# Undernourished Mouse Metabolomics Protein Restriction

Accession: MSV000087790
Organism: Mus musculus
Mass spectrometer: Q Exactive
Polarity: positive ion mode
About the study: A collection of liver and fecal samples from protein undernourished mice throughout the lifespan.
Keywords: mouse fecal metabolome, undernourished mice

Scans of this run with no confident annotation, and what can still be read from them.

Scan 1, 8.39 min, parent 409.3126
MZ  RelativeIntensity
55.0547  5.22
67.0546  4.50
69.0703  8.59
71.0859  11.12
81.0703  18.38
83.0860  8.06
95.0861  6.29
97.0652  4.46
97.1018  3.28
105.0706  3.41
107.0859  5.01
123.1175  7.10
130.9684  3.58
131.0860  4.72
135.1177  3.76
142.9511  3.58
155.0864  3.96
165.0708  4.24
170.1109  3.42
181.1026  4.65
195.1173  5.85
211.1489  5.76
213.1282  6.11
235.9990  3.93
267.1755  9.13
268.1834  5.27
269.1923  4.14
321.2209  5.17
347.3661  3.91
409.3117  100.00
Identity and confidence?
Ion formula probably C28H41O2+. Confidence 0.54.
Peak assignments: 55.0547 C4H7+ | 67.0546 C5H7+ | 69.0703 C5H9+ | 71.0859 C5H11+ | 81.0703 C6H9+ | 83.0860 C6H11+ | 95.0861 C7H11+ | 97.0652 C6H9O+ | 97.1018 C7H13+ | 105.0706 C8H9+ | 107.0859 C8H11+ | 123.1175 C9H15+ | 131.0860 C10H11+ | 135.1177 C10H15+ | 155.0864 C12H11+ | 165.0708 C13H9+ | 170.1109 C13H14+• | 181.1026 C14H13+ | 195.1173 C15H15+ | 211.1489 C16H19+ | 213.1282 C15H17O+ | 267.1755 C19H23O+ | 268.1834 C19H24O+• | 269.1923 C19H25O+ | 409.3117 precursor

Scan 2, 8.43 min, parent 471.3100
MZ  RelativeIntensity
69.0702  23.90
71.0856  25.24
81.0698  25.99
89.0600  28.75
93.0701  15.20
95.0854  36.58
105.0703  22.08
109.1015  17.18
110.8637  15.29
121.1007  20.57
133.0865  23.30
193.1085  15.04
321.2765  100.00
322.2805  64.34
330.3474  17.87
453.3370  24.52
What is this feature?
Fragments with one fitting formula: 109.1015 C8H13+, 105.0703 C8H9+, 95.0854 C7H11+, 93.0701 C7H9+, 89.0600 C4H9O2+, 81.0698 C6H9+, 71.0856 C5H11+, 69.0702 C5H9+. Possible markers: 89.0600 (polyethylene glycol unit).

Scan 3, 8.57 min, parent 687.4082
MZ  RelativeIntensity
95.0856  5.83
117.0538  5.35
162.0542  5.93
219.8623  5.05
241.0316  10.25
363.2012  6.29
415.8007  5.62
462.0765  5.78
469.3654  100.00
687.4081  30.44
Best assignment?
Ion formula probably C37H60NaO10+. A better scan would help confirm this. Confidence 0.81.
Peak assignments: 95.0856 C7H11+ | 363.2012 C15H32NaO8+ | 469.3654 C29H50NaO3+ | 687.4081 precursor
